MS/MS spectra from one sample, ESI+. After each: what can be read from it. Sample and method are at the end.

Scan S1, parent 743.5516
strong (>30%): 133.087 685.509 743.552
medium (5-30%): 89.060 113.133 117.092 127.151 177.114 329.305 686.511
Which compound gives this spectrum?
Ion C38H79O13+, likely [M+H]+ of C38H78O13; structure open. Retention time: 6.9 min.

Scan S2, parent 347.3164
strong (>30%): 151.097 [C6H15O4+] 347.317 [C20H43O4+ (precursor)]
medium (5-30%): 85.101 [C6H13+] 89.060 99.118 113.133 [C8H17+] 127.149 [C9H19+] 133.087 141.163 [C10H21+] 153.102
What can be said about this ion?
[M+H]+ of C20H42O4; a weak lead is 2-[2-(2-tetradecoxyethoxy)ethoxy]ethanol, CCCCCCCCCCCCCCOCCOCCOCCO or something close to it. Likely class: Organooxygen compounds. (p = 0.51). Retention time: 7.1 min.
Possible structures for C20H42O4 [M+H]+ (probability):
- 51% 2-[2-(2-tetradecoxyethoxy)ethoxy]ethanol, CCCCCCCCCCCCCCOCCOCCOCCO
- 4% 1-[2-[2-(2-hexoxyethoxy)ethoxy]ethoxy]octane, CCCCCCCCOCCOCCOCCOCCCCCC
- 45% not listed

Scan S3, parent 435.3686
strong (>30%): 133.087 239.150 [C10H23O6+] 435.370 [C24H51O6+ (precursor)]
medium (5-30%): 85.102 [C6H13+] 89.060 113.133 [C8H17+] 141.164 [C10H21+] 177.112 240.153 421.350 [C23H49O6+ (CH2 lost)]
Best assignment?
[M+H]+ of C24H50O6; a weak lead is CCCCCCCCCCCCCCOCCOCCOCCOCCOCCO or something close to it. (p = 0.52). Retention time: 7.2 min.
Possible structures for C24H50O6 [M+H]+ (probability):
- 28% CCCCCCCCCCCCCCOCCOCCOCCOCCOCCO
- 72% not listed

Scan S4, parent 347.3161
strong (>30%): 85.102 [C6H13+] 89.060 133.086 151.097 [C6H15O4+] 347.318 [C20H43O4+ (precursor)]
medium (5-30%): 86.106 99.117 [C7H15+] 113.134 127.149 [C9H19+] 152.101
Best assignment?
[M+H]+ of C20H42O4; a weak lead is 2-[2-(2-tetradecoxyethoxy)ethoxy]ethanol, CCCCCCCCCCCCCCOCCOCCOCCO or something close to it. Likely class: Organooxygen compounds. (p = 0.52). Retention time: 7.2 min.
Possible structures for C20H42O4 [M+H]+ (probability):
- 40% 2-[2-(2-tetradecoxyethoxy)ethoxy]ethanol, CCCCCCCCCCCCCCOCCOCCOCCO
- 60% not listed

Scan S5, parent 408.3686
strong (>30%): 195.122 [C8H19O5+] 391.342 [C22H47O5+ (NH3 lost)] 392.346
medium (5-30%): 107.070 [C4H11O3+] 133.087 149.025 151.096 [C6H15O4+] 347.315 [C20H43O4+ (C2H7NO lost)] 393.347 408.366 [C22H50NO5+ (precursor)]
What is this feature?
[M+NH4]+ of C22H46O5; a weak lead is 2-[2-[2-(2-tetradecoxyethoxy)ethoxy]ethoxy]ethanol, CCCCCCCCCCCCCCOCCOCCOCCOCCO or something close to it. (p = 0.59). Retention time: 7.2 min.
Possible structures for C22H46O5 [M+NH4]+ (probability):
- 59% 2-[2-[2-(2-tetradecoxyethoxy)ethoxy]ethoxy]ethanol, CCCCCCCCCCCCCCOCCOCCOCCOCCO
- 41% not listed

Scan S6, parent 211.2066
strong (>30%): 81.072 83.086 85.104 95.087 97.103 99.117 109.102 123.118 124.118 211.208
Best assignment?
Tentative composition C14H27O+. Some main peaks are unassigned, so the spectrum may be mixed. Retention time: 7.2 min.

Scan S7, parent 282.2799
strong (>30%): 282.280 [C18H36NO+ (precursor)]
medium (5-30%): 128.109 247.241 [C18H31+ (H2O + NH3 lost)] 265.253 [C18H33O+ (NH3 lost)]
weak (<5%): 93.069 [C7H9+] 95.086 [C7H11+] 100.077 [C5H10NO+] 111.117 [C8H15+] 121.100 [C9H13+] 125.134
Identity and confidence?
Tentatively the lipid FA 18:1 amide (C18H35NO, [M+H]+). (p = 0.52). Retention time: 7.5 min.

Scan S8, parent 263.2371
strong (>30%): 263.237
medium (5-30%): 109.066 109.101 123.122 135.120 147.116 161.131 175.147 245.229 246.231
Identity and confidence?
The ion is C18H31O+. Retention time: 7.6 min.

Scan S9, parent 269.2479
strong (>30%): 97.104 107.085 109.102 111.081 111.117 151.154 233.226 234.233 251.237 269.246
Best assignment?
The ion is C17H33O2+. Some main peaks are unassigned, so the spectrum may be mixed. Retention time: 7.7 min.

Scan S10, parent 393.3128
strong (>30%): 98.985 [H4O4P+]
medium (5-30%): 80.972 85.103 89.059 99.117 [C7H15+] 100.119 114.135 127.147 [C9H19+] 158.086 281.184
What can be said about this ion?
Ion C21H46O4P+, likely [M+H]+ of C21H45O4P; structure open. (p = 0.82). Retention time: 8.1 min.
Possible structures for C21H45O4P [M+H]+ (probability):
- 20% triheptyl phosphate, CCCCCCCOP(=O)(OCCCCCCC)OCCCCCCC
- 80% not listed

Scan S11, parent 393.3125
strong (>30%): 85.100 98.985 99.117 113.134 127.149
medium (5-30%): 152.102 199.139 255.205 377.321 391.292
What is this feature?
Tentative composition C21H46O4P+. This scan alone may not settle the call. Some main peaks are unassigned, so the spectrum may be mixed. Retention time: 8.1 min.

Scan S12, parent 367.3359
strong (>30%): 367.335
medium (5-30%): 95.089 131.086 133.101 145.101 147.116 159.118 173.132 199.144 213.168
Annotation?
The ion is C27H43+. Retention time: 8.2 min.

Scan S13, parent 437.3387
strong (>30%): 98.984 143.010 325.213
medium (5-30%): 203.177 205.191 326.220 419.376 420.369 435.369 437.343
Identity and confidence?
Tentative composition C30H45O2+. This scan alone may not settle the call. Some main peaks are unassigned, so the spectrum may be mixed. Retention time: 8.3 min.

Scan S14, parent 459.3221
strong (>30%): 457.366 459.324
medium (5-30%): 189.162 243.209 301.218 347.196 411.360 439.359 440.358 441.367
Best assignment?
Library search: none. No confident formula. Retention time: 8.4 min.

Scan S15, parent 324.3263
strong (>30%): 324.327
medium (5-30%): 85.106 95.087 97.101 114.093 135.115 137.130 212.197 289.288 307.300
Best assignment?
Tentative composition C21H42NO+. Retention time: 8.4 min.

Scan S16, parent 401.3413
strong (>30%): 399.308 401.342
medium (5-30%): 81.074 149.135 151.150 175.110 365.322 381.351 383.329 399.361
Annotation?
The ion is C27H45O2+. Retention time: 8.4 min.

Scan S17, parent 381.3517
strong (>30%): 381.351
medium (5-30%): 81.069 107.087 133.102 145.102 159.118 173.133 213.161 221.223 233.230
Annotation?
Tentative composition C28H45+. Retention time: 8.4 min.

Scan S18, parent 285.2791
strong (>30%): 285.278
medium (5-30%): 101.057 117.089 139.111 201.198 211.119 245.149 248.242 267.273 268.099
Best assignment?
The ion is C18H37O2+. Retention time: 8.4 min.

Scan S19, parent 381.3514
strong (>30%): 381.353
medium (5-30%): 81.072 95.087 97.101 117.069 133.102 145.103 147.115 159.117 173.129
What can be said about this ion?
Tentative composition C28H45+. Retention time: 8.5 min.

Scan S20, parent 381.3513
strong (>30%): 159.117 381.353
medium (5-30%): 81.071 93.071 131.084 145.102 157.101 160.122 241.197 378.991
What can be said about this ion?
Tentative composition C28H45+. This scan alone may not settle the call. Some main peaks are unassigned, so the spectrum may be mixed. Retention time: 8.5 min.

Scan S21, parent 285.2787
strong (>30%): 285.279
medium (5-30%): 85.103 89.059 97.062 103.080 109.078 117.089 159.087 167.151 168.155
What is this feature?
Tentative composition C18H37O2+. Some main peaks are unassigned, so the spectrum may be mixed. Retention time: 8.5 min.

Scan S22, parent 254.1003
strong (>30%): 172.097 [C8H14NO3+ (C2H3NaO2 lost)] 254.100 [C10H17NNaO5+ (precursor)]
medium (5-30%): 87.046 97.064 [C6H9O+] 164.114 173.099 186.111 194.076 219.211 238.171
Identity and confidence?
[M+Na]+ of C10H17NO5; best candidate, uncertain: 2-[acetyl(2-acetyloxyethyl)amino]ethyl acetate, CC(=O)OCCN(CCOC(C)=O)C(C)=O. This scan alone may not settle the call. (p = 0.55). Retention time: 8.5 min.
Possible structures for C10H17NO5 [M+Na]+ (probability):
- 55% 2-[acetyl(2-acetyloxyethyl)amino]ethyl acetate, CC(=O)OCCN(CCOC(C)=O)C(C)=O
- 45% not listed

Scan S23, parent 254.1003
strong (>30%): 172.097 [C8H14NO3+ (C2H3NaO2 lost)] 254.099 [C10H17NNaO5+ (precursor)]
medium (5-30%): 83.086 [C6H11+] 87.043 [C4H7O2+] 101.061 115.965 173.103 194.075 212.120 235.141
What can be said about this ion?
[M+Na]+ of C10H17NO5; best candidate, uncertain: 2-[acetyl(2-acetyloxyethyl)amino]ethyl acetate, CC(=O)OCCN(CCOC(C)=O)C(C)=O. This scan alone may not settle the call. (p = 0.54). Retention time: 8.5 min.
Possible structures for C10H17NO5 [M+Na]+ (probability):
- 54% 2-[acetyl(2-acetyloxyethyl)amino]ethyl acetate, CC(=O)OCCN(CCOC(C)=O)C(C)=O
- 46% not listed

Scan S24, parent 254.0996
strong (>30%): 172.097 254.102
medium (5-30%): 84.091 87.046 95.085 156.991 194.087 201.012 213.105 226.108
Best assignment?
The ion is C10H17NNaO5+. This scan alone may not settle the call. Retention time: 8.6 min.

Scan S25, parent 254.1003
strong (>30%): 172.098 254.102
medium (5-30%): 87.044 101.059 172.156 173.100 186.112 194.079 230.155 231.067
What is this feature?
The ion is C10H17NNaO5+. This scan alone may not settle the call. Retention time: 8.6 min.

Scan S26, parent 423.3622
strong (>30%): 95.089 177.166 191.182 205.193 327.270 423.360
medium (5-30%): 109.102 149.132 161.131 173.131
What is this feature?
Tentative composition C30H47O+. Some main peaks are unassigned, so the spectrum may be mixed. Retention time: 8.6 min.

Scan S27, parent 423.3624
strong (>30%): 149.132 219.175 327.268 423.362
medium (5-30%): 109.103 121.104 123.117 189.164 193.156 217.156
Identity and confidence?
Tentative composition C30H47O+. Retention time: 8.7 min.

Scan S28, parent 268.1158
strong (>30%): 186.114 [C9H16NO3+ (C2H3NaO2 lost)] 268.116 [C11H19NNaO5+ (precursor)]
medium (5-30%): 100.078 123.049 165.096 172.096 [C8H14NO3+ (C3H5NaO2 lost)] 173.097 184.094 [C7H15NNaO3+ (C4H4O2 lost)] 225.134 239.157
Identity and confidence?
Tentative composition C11H19NNaO5+. (p = 0.57). Retention time: 8.9 min.
Possible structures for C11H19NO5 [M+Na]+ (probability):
- 11% CC(=O)OCCCN(CCOC(C)=O)C(C)=O (in silico)
- 89% not listed

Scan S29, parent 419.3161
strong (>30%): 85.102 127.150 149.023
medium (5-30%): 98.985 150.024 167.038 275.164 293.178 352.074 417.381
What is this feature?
The ion is C26H43O4+. Retention time: 9.1 min.

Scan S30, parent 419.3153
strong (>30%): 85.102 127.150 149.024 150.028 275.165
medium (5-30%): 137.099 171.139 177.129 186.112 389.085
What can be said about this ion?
Ion C26H43O4+, likely [M+H]+ of C26H42O4; structure open. Some main peaks are unassigned, so the spectrum may be mixed. Retention time: 9.1 min.

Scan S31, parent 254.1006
strong (>30%): 172.098 [C8H14NO3+ (C2H3NaO2 lost)] 254.100 [C10H17NNaO5+ (precursor)]
medium (5-30%): 87.044 [C4H7O2+] 173.101 194.075
weak (<5%): 186.112 [C9H16NO3+ (CHNaO2 lost)]
What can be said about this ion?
[M+Na]+ of C10H17NO5; best candidate, uncertain: 2-[acetyl(2-acetyloxyethyl)amino]ethyl acetate, CC(=O)OCCN(CCOC(C)=O)C(C)=O. This scan alone may not settle the call. (p = 0.52). Retention time: 9.4 min.
Possible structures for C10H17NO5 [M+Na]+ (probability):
- 52% 2-[acetyl(2-acetyloxyethyl)amino]ethyl acetate, CC(=O)OCCN(CCOC(C)=O)C(C)=O
- 48% not listed

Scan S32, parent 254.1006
strong (>30%): 172.098 [C8H14NO3+ (C2H3NaO2 lost)] 254.101 [C10H17NNaO5+ (precursor)]
medium (5-30%): 173.101 194.082 [C10H12NO3+ (H5NaO2 lost)]
weak (<5%): 86.062 87.044 [C4H7O2+] 112.077 [C6H10NO+] 140.995 186.110 195.082
Identity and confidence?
Ion C10H17NNaO5+, likely [M+Na]+ of C10H17NO5; structure open. Likely class: Carboxylic acids and derivatives. (p = 0.89). Retention time: 9.4 min.
Possible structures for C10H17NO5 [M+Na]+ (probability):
- 42% 2-[acetyl(2-acetyloxyethyl)amino]ethyl acetate, CC(=O)OCCN(CCOC(C)=O)C(C)=O
- 4% (2-acetamido-3-acetyloxybutyl) acetate, CC(=O)NC(COC(C)=O)C(C)OC(C)=O
- 3% CC(=O)OCC(COC(C)=O)N(C)C(C)=O (in silico)
- 51% not listed

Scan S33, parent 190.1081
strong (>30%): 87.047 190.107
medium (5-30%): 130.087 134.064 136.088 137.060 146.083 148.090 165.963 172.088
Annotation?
Tentative composition C8H16NO4+. Retention time: 9.4 min.

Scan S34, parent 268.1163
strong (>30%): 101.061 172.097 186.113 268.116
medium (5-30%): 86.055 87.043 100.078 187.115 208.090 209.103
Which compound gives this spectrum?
Tentative composition C11H19NNaO5+. This scan alone may not settle the call. Retention time: 9.5 min.

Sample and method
Species: Homo sapiens
Instrument: maXis
Study design: Untargeted MS/MS of swabs from human skin (hand) and from surfaces in their homes (walls and floors of living room, bedroom, kitchen, bathroom) in Amazon cities. The design allows comparing body skin with house surfaces and surfaces between rooms and cities.
Preparation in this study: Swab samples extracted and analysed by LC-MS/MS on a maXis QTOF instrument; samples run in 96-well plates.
Material: skin of right hand
Study: Amazon skin and environmental samples
